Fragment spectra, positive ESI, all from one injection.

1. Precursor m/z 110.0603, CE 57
DOMINANT (>20%):
110.0602 [C6H8NO+ precursor]
INTERMEDIATE (5-20%):
82.0656 [C5H8N+ loss of CO] 100.0809
MINOR (<5%):
51.0235 [C4H3+ loss of C2H5NO] 55.0548 [C4H7+ loss of C2HNO] 58.0705 60.0377 65.0391 [C5H5+ loss of CH3NO] 67.0422 72.9376 80.0498 [C5H6N+ loss of CH2O] 82.0704 87.0045 87.0430 92.0497 [C6H6N+ loss of H2O]
Result: Ion C6H8NO+, likely [M+H]+ of C6H7NO; structure open. Likely class: Pyridines and derivatives. The spectrum may be mixed. RT = 0.7 min.
Ranked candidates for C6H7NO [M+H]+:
  3-Hydroxy-2-methylpyridine, Cc1ncccc1O (15%)
  6-Methyl-3-hydroxypyridine, Cc1ccc(O)cn1 (5%)
  3-methyl-1H-pyridin-4-one, Cc1c[nH]ccc1=O (3%)
  something else (77%)

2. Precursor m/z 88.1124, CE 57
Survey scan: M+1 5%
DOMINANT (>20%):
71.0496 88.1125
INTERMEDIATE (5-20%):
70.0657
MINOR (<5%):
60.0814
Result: The ion is C5H14N+. This scan alone may not settle the call. RT = 0.7 min

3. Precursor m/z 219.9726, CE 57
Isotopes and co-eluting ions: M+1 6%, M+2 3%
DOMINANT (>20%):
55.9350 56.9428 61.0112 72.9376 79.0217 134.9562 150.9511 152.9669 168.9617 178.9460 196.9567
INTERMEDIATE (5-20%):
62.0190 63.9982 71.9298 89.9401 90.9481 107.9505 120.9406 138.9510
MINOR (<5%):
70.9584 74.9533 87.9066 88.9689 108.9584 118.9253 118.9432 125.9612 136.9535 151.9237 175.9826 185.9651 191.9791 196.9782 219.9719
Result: Reads as inorganic or metal-containing ion. RT = 0.8 min

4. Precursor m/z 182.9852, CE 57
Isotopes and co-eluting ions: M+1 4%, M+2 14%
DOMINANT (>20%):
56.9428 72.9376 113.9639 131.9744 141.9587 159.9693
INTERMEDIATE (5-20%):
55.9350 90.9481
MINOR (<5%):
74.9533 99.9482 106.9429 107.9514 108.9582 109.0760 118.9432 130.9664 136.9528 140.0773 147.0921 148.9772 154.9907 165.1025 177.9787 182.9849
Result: Reads as inorganic or metal-containing ion. RT = 0.8 min

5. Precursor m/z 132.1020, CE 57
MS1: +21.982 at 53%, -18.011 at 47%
DOMINANT (>20%):
86.0969 [C5H12N+ loss of CH2O2]
INTERMEDIATE (5-20%):
69.0704 [C5H9+ loss of CH5NO2] 86.0608 [C4H8NO+ loss of C2H6O] 90.9034
MINOR (<5%):
94.0390 132.1019 [C6H14NO2+ precursor]
Result: Ion C6H14NO2+, likely [M+H]+ of C6H13NO2; structure open. Likely class: Carboxylic acids and derivatives. RT = 0.8 min.
Ranked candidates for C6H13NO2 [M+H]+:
  Leucine, CC(C)CC(N)C(=O)O (27%)
  something else (73%)

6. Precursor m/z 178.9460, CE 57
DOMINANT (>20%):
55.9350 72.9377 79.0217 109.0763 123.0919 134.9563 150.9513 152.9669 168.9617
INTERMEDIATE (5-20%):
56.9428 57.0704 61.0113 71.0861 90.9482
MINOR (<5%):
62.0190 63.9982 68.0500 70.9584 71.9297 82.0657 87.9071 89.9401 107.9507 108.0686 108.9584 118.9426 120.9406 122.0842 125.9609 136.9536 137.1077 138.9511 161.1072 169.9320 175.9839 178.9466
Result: Likely iron adduct ion: FeC3H7O3S+. The spectrum may be mixed. RT = 0.8 min

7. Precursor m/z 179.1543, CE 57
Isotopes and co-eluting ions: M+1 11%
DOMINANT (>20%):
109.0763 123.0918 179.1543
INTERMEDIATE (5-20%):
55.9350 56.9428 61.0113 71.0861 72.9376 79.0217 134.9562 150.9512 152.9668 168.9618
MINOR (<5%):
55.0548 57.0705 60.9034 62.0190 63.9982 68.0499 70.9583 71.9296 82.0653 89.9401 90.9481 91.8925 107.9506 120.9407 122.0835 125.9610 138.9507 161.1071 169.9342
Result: Ion formula probably C11H19N2+. RT = 0.8 min

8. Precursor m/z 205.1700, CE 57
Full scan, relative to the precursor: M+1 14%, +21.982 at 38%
DOMINANT (>20%):
205.1701 [C13H21N2+ precursor]
INTERMEDIATE (5-20%):
149.0236 149.1075 [C9H13N2+ loss of C4H8]
MINOR (<5%):
55.0546 [C4H7+] 57.0702 [C4H9+] 65.0390 [C5H5+] 86.0902 98.0969 [C6H12N+] 99.1004 109.0765 [C6H9N2+ loss of C7H12] 121.0761 [C7H9N2+ loss of C6H12] 134.0841 135.0918 [C8H11N2+ loss of C5H10] 145.0770 146.0600 147.0919 [C9H11N2+ loss of C4H10] 150.1149 [C9H14N2+•] 159.1210 161.1078 [C10H13N2+ loss of C3H8] 163.1230 [C10H15N2+ loss of C3H6] 164.1302 177.1381 [C11H17N2+ loss of C2H4] 189.1384 [C12H17N2+ loss of CH4] 190.1460
Result: Ion C13H21N2+, likely [M+H]+ of C13H20N2; structure open. RT = 0.8 min

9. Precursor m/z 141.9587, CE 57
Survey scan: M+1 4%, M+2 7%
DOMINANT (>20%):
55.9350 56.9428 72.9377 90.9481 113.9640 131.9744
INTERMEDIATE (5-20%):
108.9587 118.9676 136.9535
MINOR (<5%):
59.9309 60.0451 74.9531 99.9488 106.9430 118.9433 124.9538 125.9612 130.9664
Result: Reads as inorganic or metal-containing ion. RT = 0.8 min

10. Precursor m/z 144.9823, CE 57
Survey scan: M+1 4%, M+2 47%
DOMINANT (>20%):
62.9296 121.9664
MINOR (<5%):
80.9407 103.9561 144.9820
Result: Reads as inorganic or metal-containing ion. RT = 0.8 min

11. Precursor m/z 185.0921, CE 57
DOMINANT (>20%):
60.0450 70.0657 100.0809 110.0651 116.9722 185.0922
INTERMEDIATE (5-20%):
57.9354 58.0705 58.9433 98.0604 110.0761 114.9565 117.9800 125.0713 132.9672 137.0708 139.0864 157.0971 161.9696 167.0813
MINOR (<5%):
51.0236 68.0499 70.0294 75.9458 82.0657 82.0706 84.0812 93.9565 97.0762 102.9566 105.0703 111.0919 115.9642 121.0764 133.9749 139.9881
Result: Ion C8H13N2O3+, likely [M+H]+ of C8H12N2O3; structure open. Some main peaks are unassigned, so the spectrum may be mixed. The spectrum may be mixed. RT = 0.8 min

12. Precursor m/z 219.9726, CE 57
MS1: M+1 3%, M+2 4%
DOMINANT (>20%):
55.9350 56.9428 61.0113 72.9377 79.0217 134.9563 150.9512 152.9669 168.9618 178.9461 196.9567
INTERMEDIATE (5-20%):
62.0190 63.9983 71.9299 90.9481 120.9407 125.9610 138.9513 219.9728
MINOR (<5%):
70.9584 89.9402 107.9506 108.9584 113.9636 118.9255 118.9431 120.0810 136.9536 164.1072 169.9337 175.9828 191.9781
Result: Reads as inorganic or metal-containing ion. RT = 0.8 min

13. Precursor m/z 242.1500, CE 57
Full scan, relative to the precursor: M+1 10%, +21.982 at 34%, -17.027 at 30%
DOMINANT (>20%):
84.0449 [C4H6NO+] 86.0969 [C5H12N+] 197.1287 [C10H17N2O2+ loss of CH3NO] 225.1235 [C11H17N2O3+ loss of NH3]
INTERMEDIATE (5-20%):
56.0501 [C3H6N+] 242.1514 [C11H20N3O3+ precursor]
MINOR (<5%):
68.0500 69.0704 70.0657 72.0448 85.0400 113.0713 114.0917 129.0664 [C5H9N2O2+] 141.0661 141.1021 142.1594 152.1078 169.1335 193.9894 207.1133
Result: Tentatively CC(C)CC1NC(=O)C(CCC(N)=O)NC1=O or a related isomer (C11H19N3O3, [M+H]+). RT = 0.8 min.
Ranked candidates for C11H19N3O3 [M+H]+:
  CC(C)CC1NC(=O)C(CCC(N)=O)NC1=O (63%)
  3-(5-butan-2-yl-3,6-dioxopiperazin-2-yl)propanamide, CCC(C)C1NC(=O)C(CCC(N)=O)NC1=O (in silico) (3%)
  something else (34%)

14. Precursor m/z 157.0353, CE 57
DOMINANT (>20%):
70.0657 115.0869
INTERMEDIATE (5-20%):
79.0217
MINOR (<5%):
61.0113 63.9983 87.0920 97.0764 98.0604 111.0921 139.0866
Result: Not annotated. The spectrum may be mixed. RT = 0.8 min

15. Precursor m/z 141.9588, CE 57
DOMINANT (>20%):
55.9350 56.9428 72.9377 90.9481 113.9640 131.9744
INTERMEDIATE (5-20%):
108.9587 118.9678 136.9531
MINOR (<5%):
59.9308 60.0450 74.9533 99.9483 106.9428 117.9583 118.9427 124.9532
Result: Reads as inorganic or metal-containing ion. RT = 0.9 min

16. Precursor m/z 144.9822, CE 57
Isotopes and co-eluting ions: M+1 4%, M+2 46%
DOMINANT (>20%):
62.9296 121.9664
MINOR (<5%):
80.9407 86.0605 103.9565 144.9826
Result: Reads as inorganic or metal-containing ion. RT = 0.9 min

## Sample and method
MS platform: Thermo Q Exactive HF hybrid Orbitrap
Run details: material: bacterial growth medium; run type: medium control; medium: Brain Heart Infusion; treatment: Repaglinide; dose: 20 µM
Title: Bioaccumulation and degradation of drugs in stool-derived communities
